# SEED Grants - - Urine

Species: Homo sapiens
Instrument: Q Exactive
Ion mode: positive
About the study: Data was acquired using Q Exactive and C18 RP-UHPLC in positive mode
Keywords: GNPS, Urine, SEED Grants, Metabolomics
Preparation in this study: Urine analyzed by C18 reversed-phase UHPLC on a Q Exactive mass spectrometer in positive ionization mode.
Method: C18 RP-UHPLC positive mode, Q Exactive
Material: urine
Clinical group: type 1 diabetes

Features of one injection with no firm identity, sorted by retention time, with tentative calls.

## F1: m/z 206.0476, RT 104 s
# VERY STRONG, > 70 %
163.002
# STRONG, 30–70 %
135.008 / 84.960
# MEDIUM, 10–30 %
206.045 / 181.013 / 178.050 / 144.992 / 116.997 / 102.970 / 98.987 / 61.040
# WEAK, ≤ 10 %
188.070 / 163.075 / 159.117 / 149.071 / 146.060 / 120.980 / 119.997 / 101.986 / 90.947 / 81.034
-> Best ion formula, uncertain: C7H12NO4S+. Another ion of the same compound would help confirm this. Much of the strong signal is not assigned to this ion.

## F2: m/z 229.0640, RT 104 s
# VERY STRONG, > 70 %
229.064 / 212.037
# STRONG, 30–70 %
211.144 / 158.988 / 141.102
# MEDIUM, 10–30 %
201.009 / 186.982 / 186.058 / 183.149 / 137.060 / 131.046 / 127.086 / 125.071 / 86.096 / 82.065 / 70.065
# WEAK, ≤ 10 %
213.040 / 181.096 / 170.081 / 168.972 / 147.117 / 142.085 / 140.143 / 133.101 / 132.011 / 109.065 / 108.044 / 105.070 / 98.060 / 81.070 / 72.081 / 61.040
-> Best ion formula, uncertain: C9H13N2O3S+. This spectrum alone may not be enough to confirm it. (p = 0.83).
Peak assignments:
  70.065 C4H8N+ (C5H5NO3S lost)
  72.081 C4H10N+ (C5H3NO3S lost)
  81.070 C6H9+ (C3H4N2O3S lost)
  82.065 C5H8N+ (C4H5NO3S lost)
  98.060 C5H8NO+ (C4H5NO2S lost)
  105.070 C8H9+ (CH4N2O3S lost)
  108.044 C6H6NO+ (C3H7NO2S lost)
  109.065 C7H9O+ (C2H4N2O2S lost)
  125.071 C6H9N2O+ (C3H4O2S lost)
  127.086 C6H11N2O+ (C3H2O2S lost)
  132.011 C4H6NO2S+ (C5H7NO lost)
  137.060 C8H9O2+ (CH4N2OS lost)
  141.102 C7H13N2O+ (C2O2S lost)
  142.085 C7H12NO2+ (C2HNOS lost)
  170.081 C8H12NO3+ (CHNS lost)
  181.096 C9H13N2O2+ (OS lost)
  186.058 C8H12NO2S+ (HNCO lost)
  212.037 C9H10NO3S+ (NH3 lost)
  229.064 precursor

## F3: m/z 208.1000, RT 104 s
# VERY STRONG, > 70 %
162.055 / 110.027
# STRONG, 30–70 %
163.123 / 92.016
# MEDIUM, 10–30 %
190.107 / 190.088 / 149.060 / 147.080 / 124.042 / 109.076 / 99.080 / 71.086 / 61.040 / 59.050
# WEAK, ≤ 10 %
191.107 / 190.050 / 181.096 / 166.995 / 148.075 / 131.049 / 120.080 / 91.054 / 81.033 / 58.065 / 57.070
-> Ion C8H18NO3S+, likely [M+H]+ of C8H17NO3S; structure open. (p = 0.83).
Peak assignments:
  57.070 C4H9+ (C4H9NO3S lost)
  58.065 C3H8N+ (C5H10O3S lost)
  59.050 C3H7O+ (C5H11NO2S lost)
  71.086 C5H11+ (C3H7NO3S lost)
  81.033 C5H5O+ (C3H13NO2S lost)
  91.054 C7H7+ (CH11NO3S lost)
  92.016 C2H6NOS+ (C6H12O2 lost)
  99.080 C6H11O+ (C2H7NO2S lost)
  110.027 C2H8NO2S+ (C6H10O lost)
  120.080 C8H10N+ (H8O3S lost)
  124.042 C3H10NO2S+ (C5H8O lost)

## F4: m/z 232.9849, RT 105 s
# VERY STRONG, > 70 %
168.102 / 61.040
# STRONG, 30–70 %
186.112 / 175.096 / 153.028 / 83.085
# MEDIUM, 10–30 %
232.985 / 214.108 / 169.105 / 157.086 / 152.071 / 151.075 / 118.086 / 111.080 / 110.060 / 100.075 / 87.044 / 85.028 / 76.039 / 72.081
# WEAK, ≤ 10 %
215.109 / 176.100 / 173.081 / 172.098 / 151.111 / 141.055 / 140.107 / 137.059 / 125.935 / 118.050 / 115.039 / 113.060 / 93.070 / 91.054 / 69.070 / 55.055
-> Precursor loses SO3 to 153.028. Low-mass fragments fit 85.028 C4H5O2+. No confident formula. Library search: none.

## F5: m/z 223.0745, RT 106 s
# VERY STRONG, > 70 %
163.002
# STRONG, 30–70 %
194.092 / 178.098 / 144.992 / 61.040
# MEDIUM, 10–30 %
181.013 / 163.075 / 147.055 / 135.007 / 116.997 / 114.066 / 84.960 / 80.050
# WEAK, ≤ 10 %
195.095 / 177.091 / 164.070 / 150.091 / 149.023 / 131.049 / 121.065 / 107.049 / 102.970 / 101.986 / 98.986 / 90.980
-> Best ion formula, uncertain: C7H15N2O4S+. A better scan would help confirm this. Much of the strong signal is not assigned to this ion.

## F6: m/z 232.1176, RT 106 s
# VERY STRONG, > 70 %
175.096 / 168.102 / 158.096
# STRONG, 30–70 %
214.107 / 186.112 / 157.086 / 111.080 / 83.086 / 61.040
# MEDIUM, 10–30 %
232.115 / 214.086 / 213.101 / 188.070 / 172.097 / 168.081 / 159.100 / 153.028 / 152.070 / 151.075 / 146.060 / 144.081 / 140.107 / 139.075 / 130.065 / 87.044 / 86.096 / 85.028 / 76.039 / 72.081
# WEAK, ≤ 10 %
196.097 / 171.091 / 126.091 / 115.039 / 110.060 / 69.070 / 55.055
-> [M+H]+ of C10H17NO5, probably Suberyl glycine, O=C(O)CCCCCCC(=O)NCC(=O)O. (p = 0.72).
Structure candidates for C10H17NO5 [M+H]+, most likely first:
  Suberyl glycine, O=C(O)CCCCCCC(=O)NCC(=O)O, p=0.72
  other, p=0.28
Peak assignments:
  55.055 C4H7+ (C6H11NO5 lost)
  69.070 C5H9+ (C5H9NO5 lost)
  72.081 C4H10N+ (C6H8O5 lost)
  76.039 C2H6NO2+ (C8H12O3 lost)
  83.086 C6H11+ (C4H7NO5 lost)
  85.028 C4H5O2+ (C6H13NO3 lost)
  86.096 C5H12N+ (C5H6O5 lost)
  87.044 C4H7O2+ from *CCCC(=O)O
  110.060 C6H8NO+ (C4H10O4 lost)
  111.080 C7H11O+ (C3H7NO4 lost)
  115.039 C5H7O3+ (C5H11NO2 lost)
  126.091 C7H12NO+ (C3H6O4 lost)
  130.065 C9H8N+ (CH10O5 lost)
  139.075 C8H11O2+ (C2H7NO3 lost)
  140.107 C8H14NO+ (C2H4O4 lost)
  146.060 C9H8NO+ (CH10O4 lost)
  151.075 C9H11O2+ (CH7NO3 lost)
  152.070 C8H10NO2+ (C2H8O3 lost)
  157.086 C8H13O3+ from *C(=O)CCCCCCC(=O)O
  168.102 C9H14NO2+ (CH2O2 + H2O lost)
  172.097 C8H14NO3+ (C2H4O2 lost)
  175.096 C8H15O4+ (C2H3NO lost)
  186.112 C9H16NO3+ (CH2O2 lost)
  196.097 C10H14NO3+ (2 H2O lost)
  214.107 C10H16NO4+ (H2O lost)

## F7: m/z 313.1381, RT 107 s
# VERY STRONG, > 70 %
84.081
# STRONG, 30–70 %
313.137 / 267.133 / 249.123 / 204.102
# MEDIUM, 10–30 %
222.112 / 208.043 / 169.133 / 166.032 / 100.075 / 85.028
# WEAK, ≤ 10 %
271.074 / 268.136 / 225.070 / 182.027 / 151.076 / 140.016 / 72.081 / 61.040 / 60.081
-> Best ion formula, uncertain: C14H21N2O6+. A better scan would help confirm this. (p = 0.71).
Peak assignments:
  60.081 C3H10N+
  72.081 C4H10N+
  84.081 C5H10N+
  85.028 C4H5O2+
  100.075 C5H10NO+
  151.076 C9H11O2+ (C5H10N2O4 lost)
  169.133 C9H17N2O+ (C5H4O5 lost)
  204.102 C12H14NO2+ (C2H7NO4 lost)
  222.112 C12H16NO3+ (C2H5NO3 lost)
  249.123 C13H17N2O3+ (CH2O2 + H2O lost)
  267.133 C13H19N2O4+ (CH2O2 lost)
  313.137 precursor

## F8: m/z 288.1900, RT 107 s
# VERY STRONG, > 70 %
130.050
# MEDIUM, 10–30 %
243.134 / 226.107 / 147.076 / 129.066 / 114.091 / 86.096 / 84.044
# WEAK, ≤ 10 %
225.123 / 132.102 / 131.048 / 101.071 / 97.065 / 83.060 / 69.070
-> Probably FA 8:1 amide of glutamine, C13H22N2O4, as [M+NH4]+. (p = 0.80).
Peak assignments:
  69.070 C5H9+
  83.060 C4H7N2+
  84.044 C4H6NO+
  86.096 C5H12N+
  97.065 C6H9O+ (C7H17N3O3 lost)
  101.071 C4H9N2O+ (C9H17NO3 lost)
  114.091 C6H12NO+ (C7H14N2O3 lost)
  129.066 C5H9N2O2+ (C8H17NO2 lost)
  130.050 C5H8NO3+ (C8H18N2O lost)
  131.048 C9H7O+ (C4H19N3O3 lost)
  132.102 C6H14NO2+ (C7H12N2O2 lost)
  147.076 C5H11N2O3+ (C8H15NO lost)
  225.123 C11H17N2O3+ (C2H9NO lost)
  243.134 C11H19N2O4+ (C2H7N lost)

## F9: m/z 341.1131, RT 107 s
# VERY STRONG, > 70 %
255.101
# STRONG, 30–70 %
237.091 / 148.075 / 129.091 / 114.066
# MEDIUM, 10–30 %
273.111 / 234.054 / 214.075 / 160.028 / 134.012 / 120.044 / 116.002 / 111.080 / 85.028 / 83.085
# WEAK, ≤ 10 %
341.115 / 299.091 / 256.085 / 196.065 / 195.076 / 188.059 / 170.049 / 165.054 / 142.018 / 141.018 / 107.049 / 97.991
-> Likely metal adduct ion. (p = 0.54)

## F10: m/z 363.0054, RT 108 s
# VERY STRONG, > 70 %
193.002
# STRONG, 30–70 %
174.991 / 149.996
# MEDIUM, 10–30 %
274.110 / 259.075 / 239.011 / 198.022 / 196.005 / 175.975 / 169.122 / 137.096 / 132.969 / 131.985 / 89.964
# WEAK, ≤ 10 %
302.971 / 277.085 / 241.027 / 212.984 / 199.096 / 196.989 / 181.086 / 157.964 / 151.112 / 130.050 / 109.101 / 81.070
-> Low-mass fragments fit 151.112 C10H15O+, 137.096 C9H13O+, 130.050 C5H8NO3+, 109.101 C8H13+, 81.070 C6H9+. No confident formula. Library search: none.

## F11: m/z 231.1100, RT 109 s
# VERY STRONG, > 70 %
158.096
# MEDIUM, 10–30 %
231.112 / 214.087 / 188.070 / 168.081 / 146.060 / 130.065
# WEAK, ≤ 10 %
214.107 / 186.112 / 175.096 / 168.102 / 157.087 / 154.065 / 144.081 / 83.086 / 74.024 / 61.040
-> Low-mass fragments fit 74.024 C2H4NO2+. Candidate ion formulas, none certain: C11H16N2NaO2+ (score 0.09, explains 68%). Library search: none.

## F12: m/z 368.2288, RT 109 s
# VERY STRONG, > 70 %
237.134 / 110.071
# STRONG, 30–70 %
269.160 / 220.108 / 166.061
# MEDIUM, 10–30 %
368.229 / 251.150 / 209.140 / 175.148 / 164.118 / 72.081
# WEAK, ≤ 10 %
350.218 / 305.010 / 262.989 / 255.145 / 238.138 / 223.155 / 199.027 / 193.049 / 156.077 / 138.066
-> [M+H]+ of C17H29N5O4; a weak lead is CC(C)CC(NC(=O)C(Cc1cnc[nH]1)NC(=O)C(N)C(C)C)C(=O)O or something close to it. (p = 0.52).
Structure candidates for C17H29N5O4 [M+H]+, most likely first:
  CCC(C)C(NC(=O)C(Cc1cnc[nH]1)NC(=O)C(N)C(C)C)C(=O)O, p=0.12
  CC(C)CC(NC(=O)C(Cc1cnc[nH]1)NC(=O)C(N)C(C)C)C(=O)O, p=0.12
  other, p=0.76
Peak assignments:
  72.081 C4H10N+
  110.071 C5H8N3+
  138.066 C6H8N3O+
  156.077 C6H10N3O2+
  164.118 C9H14N3+
  166.061 C7H8N3O2+
  175.148 C13H19+ (C4H11N5O4 lost)
  193.049 C10H9O4+ (C7H21N5 lost)
  209.140 C10H17N4O+ (C7H13NO3 lost)
  220.108 C11H14N3O2+ (C6H16N2O2 lost)
  223.155 C11H19N4O+ (C6H11NO3 lost)
  237.134 C11H17N4O2+ (C6H13NO2 lost)
  251.150 C12H19N4O2+ (C5H11NO2 lost)
  255.145 C11H19N4O3+ (C6H11NO lost)
  269.160 C12H21N4O3+ (C5H9NO lost)
  350.218 C17H28N5O3+ (H2O lost)
  368.229 precursor

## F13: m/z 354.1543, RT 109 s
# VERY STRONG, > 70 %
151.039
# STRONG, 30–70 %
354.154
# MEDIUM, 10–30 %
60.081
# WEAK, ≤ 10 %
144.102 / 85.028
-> Ion C17H24NO7+, likely [M+H]+ of C17H23NO7; structure open. (p = 0.83).
Structure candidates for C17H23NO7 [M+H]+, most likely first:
  COc1cc(C(=O)CC(=O)OC(CC(=O)[O-])C[N+](C)(C)C)ccc1O (in silico), p=0.19
  other, p=0.81
Peak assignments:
  60.081 C3H10N+
  85.028 C4H5O2+
  144.102 C7H14NO2+
  151.039 C8H7O3+
  354.154 precursor

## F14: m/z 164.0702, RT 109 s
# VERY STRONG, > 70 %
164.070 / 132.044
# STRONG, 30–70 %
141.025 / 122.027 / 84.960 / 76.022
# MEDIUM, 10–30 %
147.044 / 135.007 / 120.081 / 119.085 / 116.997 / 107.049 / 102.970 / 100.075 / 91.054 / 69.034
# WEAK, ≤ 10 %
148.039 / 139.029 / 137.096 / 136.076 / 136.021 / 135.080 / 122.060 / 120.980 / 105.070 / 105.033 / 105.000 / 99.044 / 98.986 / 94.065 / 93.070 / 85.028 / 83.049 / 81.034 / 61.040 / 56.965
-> Best ion formula, uncertain: C9H10NO2+.

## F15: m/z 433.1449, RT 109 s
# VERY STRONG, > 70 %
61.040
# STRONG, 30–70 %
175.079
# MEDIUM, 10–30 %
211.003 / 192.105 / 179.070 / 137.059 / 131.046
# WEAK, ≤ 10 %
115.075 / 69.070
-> Low-mass fragments fit 115.075 C6H11O2+. Candidate ion formulas, none certain: C18H29N2O6S2+ (score 0.20, explains 90%). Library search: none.

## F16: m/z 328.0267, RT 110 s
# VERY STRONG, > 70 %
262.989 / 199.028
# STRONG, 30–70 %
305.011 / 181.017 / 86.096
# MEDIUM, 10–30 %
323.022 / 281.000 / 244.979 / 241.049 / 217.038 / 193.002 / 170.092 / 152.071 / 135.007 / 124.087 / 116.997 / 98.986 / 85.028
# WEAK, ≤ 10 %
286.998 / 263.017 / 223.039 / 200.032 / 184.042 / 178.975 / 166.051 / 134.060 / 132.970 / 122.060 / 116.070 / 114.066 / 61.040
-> Likely metal adduct ion. (p = 0.59)
